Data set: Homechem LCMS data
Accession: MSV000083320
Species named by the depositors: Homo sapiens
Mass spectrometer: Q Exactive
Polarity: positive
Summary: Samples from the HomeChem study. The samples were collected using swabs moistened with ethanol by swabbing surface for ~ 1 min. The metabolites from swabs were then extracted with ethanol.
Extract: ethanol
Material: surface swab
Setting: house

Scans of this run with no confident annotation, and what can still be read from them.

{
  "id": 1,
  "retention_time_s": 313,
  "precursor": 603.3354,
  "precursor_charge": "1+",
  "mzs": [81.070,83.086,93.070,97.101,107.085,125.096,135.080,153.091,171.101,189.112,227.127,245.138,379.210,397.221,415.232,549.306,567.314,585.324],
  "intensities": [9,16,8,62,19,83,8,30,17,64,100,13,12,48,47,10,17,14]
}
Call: Tentative composition C30H51O12+.
Assigned peaks: 585.324 = C30H49O11+ (H2O lost); 567.314 = C30H47O10+ (2 H2O lost); 549.306 = C30H45O9+ (3 H2O lost); 415.232 = C21H35O8+; 397.221 = C21H33O7+; 379.210 = C21H31O6+; 245.138 = C12H21O5+; 227.127 = C12H19O4+; 189.112 = C9H17O4+; 171.101 = C9H15O3+; 153.091 = C9H13O2+; 135.080 = C9H11O+; 107.085 = C8H11+; 97.101 = C7H13+; 93.070 = C7H9+; 83.086 = C6H11+; 81.070 = C6H9+

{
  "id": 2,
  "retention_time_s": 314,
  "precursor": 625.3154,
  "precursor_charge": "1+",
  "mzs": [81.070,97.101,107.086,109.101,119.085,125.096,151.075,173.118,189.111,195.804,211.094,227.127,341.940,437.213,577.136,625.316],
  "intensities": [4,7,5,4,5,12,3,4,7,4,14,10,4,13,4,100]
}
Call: Tentative composition C30H50NaO12+.
Assigned peaks: 625.316 = precursor; 437.213 = C21H34NaO8+; 227.127 = C12H19O4+; 211.094 = C9H16NaO4+; 189.111 = C9H17O4+; 151.075 = C9H11O2+; 119.085 = C9H11+; 109.101 = C8H13+; 107.086 = C8H11+; 97.101 = C7H13+; 81.070 = C6H9+

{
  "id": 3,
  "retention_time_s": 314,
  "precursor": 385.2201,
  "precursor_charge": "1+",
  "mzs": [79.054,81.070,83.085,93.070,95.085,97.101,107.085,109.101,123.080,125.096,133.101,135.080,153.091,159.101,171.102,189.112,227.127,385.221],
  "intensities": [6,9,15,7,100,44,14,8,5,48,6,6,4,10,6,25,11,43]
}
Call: Tentative formulas, best first: C20H33O7+ 0.43. Small ions: 171.102 C9H15O3+, 159.101 C8H15O3+, 133.101 C10H13+, 109.101 C8H13+, 107.085 C8H11+, 97.101 C7H13+, 95.085 C7H11+, 93.070 C7H9+, 83.085 C6H11+, 81.070 C6H9+, 79.054 C6H7+.

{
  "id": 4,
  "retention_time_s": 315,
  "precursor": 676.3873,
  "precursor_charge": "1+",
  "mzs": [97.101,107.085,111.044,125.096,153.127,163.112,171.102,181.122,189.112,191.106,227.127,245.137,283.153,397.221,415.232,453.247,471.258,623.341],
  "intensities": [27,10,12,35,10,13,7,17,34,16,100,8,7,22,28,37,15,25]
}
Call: Tentative formulas, best first: C33H58NO13+ 0.22. Small ions: 171.102 C9H15O3+, 163.112 C11H15O+, 111.044 C6H7O2+, 107.085 C8H11+, 97.101 C7H13+.

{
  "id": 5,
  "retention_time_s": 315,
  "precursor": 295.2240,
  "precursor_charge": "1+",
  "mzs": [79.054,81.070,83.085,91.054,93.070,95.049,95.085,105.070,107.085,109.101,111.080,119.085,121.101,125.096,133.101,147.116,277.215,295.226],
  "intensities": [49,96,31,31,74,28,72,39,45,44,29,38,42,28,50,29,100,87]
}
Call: Tentative composition C18H31O3+.
Assigned peaks: 295.226 = precursor; 277.215 = C18H29O2+ (H2O lost); 147.116 = C11H15+; 133.101 = C10H13+; 121.101 = C9H13+; 119.085 = C9H11+; 111.080 = C7H11O+; 109.101 = C8H13+; 107.085 = C8H11+; 105.070 = C8H9+; 95.085 = C7H11+; 95.049 = C6H7O+; 93.070 = C7H9+; 91.054 = C7H7+; 83.085 = C6H11+; 81.070 = C6H9+; 79.054 = C6H7+

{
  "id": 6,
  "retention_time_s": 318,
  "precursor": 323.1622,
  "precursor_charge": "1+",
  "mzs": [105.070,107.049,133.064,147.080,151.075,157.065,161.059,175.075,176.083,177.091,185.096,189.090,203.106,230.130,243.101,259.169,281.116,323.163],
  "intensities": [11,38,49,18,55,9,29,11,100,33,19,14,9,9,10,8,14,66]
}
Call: Tentative formulas, best first: C21H23O3+ 0.50. Mass differences fit C3H6 to 281.116. Small ions: 107.049 C7H7O+, 105.070 C8H9+.

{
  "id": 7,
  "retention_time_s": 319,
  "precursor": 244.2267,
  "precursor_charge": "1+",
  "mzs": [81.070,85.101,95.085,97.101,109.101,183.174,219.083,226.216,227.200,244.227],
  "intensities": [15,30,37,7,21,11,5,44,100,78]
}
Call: Tentatively N-lauroylethanolamine, CCCCCCCCCCCC(=O)NCCO or a related isomer (C14H29NO2, [M+H]+). Likely class: Organonitrogen compounds.
Assigned peaks: 244.227 = precursor; 227.200 = C14H27O2+ (NH3 lost); 226.216 = C14H28NO+ (H2O lost); 183.174 = C12H23O+ (C2H7NO lost); 109.101 = C8H13+; 97.101 = C7H13+; 95.085 = C7H11+; 85.101 = C6H13+; 81.070 = C6H9+
Structure candidates for C14H29NO2 [M+H]+, most likely first: 0.51 N-lauroylethanolamine, CCCCCCCCCCCC(=O)NCCO; 0.11 N-(3-hydroxypropyl)undecanamide, CCCCCCCCCCC(=O)NCCCO; 0.05 2-aminoethyl dodecanoate, CCCCCCCCCCCC(=O)OCCN; 0.33 something else

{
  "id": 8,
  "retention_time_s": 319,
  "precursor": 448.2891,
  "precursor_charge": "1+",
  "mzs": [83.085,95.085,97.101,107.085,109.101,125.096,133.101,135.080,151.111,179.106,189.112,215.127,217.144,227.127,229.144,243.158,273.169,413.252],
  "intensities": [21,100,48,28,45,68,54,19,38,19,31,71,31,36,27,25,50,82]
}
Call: Tentative composition C22H42NO8+.
Assigned peaks: 413.252 = C22H37O7+ (H2O + NH3 lost); 273.169 = C14H25O5+; 243.158 = C13H23O4+; 229.144 = C12H21O4+; 227.127 = C12H19O4+; 217.144 = C11H21O4+; 215.127 = C11H19O4+; 189.112 = C9H17O4+; 179.106 = C11H15O2+; 151.111 = C10H15O+; 135.080 = C9H11O+; 133.101 = C10H13+; 109.101 = C8H13+; 107.085 = C8H11+; 97.101 = C7H13+; 95.085 = C7H11+; 83.085 = C6H11+

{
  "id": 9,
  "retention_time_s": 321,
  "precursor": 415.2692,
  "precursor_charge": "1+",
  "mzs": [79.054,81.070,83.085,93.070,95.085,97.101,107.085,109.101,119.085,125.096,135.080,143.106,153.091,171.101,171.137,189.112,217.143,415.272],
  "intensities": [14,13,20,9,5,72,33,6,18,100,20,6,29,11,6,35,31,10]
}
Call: Tentative composition C22H39O7+. Another ion of the same compound would help confirm this.
Assigned peaks: 415.272 = precursor; 217.143 = C11H21O4+; 189.112 = C9H17O4+; 171.137 = C10H19O2+; 171.101 = C9H15O3+; 153.091 = C9H13O2+; 143.106 = C8H15O2+; 135.080 = C9H11O+; 119.085 = C9H11+; 109.101 = C8H13+; 107.085 = C8H11+; 97.101 = C7H13+; 95.085 = C7H11+; 93.070 = C7H9+; 83.085 = C6H11+; 81.070 = C6H9+; 79.054 = C6H7+

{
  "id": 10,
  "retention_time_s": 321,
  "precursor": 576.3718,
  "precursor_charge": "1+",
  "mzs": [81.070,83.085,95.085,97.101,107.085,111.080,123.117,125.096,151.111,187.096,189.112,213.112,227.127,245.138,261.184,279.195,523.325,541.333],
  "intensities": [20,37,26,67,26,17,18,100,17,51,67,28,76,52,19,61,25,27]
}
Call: Tentative composition C29H54NO10+. This scan alone may not settle the call.
Assigned peaks: 523.325 = C29H47O8+ (2 H2O + NH3 lost); 279.195 = C17H27O3+; 261.184 = C17H25O2+; 245.138 = C12H21O5+; 227.127 = C12H19O4+; 213.112 = C11H17O4+; 189.112 = C9H17O4+; 187.096 = C9H15O4+; 151.111 = C10H15O+; 123.117 = C9H15+; 111.080 = C7H11O+; 107.085 = C8H11+; 97.101 = C7H13+; 95.085 = C7H11+; 83.085 = C6H11+; 81.070 = C6H9+

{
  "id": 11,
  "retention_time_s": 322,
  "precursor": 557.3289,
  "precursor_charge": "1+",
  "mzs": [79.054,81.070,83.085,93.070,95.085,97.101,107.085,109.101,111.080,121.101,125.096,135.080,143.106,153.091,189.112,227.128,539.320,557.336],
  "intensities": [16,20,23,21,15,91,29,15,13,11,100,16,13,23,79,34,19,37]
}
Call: Tentative formulas, best first: C29H49O10+ 0.53. Assuming C29H49O10+: main product ions: 539.320 C29H47O9+, 227.128 C12H19O4+, 189.112 C9H17O4+, 153.091 C9H13O2+, 143.106 C8H15O2+, 135.080 C9H11O+, 121.101 C9H13+, 111.080 C7H11O+, 109.101 C8H13+, 107.085 C8H11+, 97.101 C7H13+, 95.085 C7H11+, 93.070 C7H9+, 83.085 C6H11+, 81.070 C6H9+, 79.054 C6H7+.

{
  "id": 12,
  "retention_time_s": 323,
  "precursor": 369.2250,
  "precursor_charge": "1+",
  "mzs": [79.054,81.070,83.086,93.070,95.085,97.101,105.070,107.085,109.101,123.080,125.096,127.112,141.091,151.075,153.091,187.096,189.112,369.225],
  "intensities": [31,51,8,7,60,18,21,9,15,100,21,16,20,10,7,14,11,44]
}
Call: Tentative composition C20H33O6+. Another ion of the same compound would help confirm this.
Assigned peaks: 369.225 = precursor; 189.112 = C9H17O4+; 187.096 = C9H15O4+; 153.091 = C9H13O2+; 151.075 = C9H11O2+; 141.091 = C8H13O2+; 127.112 = C8H15O+; 123.080 = C8H11O+; 109.101 = C8H13+; 107.085 = C8H11+; 105.070 = C8H9+; 97.101 = C7H13+; 95.085 = C7H11+; 93.070 = C7H9+; 83.086 = C6H11+; 81.070 = C6H9+; 79.054 = C6H7+

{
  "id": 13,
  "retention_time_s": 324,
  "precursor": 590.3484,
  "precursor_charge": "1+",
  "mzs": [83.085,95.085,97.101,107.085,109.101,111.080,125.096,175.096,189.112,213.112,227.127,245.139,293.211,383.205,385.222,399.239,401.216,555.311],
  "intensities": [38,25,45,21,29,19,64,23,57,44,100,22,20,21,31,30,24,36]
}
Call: Mass differences fit H2O + NH3 to 555.311. Small ions: 111.080 C7H11O+, 109.101 C8H13+, 107.085 C8H11+, 97.101 C7H13+, 95.085 C7H11+, 83.085 C6H11+.

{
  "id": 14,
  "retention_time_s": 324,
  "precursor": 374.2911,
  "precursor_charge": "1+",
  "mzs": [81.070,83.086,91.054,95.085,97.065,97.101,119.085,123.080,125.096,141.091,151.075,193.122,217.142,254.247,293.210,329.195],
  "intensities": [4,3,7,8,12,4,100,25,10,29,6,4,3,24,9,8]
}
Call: Small ions: 141.091 C8H13O2+, 123.080 C8H11O+, 119.085 C9H11+, 97.065 C6H9O+, 95.085 C7H11+, 91.054 C7H7+.

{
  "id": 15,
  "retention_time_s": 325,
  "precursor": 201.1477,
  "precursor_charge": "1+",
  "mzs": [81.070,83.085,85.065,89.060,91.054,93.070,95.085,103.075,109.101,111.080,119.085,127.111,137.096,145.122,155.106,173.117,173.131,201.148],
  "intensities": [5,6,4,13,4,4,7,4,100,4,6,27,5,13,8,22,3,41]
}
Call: Likely formula C11H20O3 ([M+H]+, ion C11H21O3+).
Assigned peaks: 201.148 = precursor; 173.117 = C9H17O3+ (C2H4 lost); 155.106 = C9H15O2+ (C2H6O lost); 145.122 = C8H17O2+ (C3H4O lost); 137.096 = C9H13O+ (C2H8O2 lost); 127.111 = C8H15O+ (C3H6O2 lost); 119.085 = C9H11+ (C2H10O3 lost); 109.101 = C8H13+ (C3H8O3 lost); 95.085 = C7H11+; 85.065 = C5H9O+; 83.085 = C6H11+; 81.070 = C6H9+
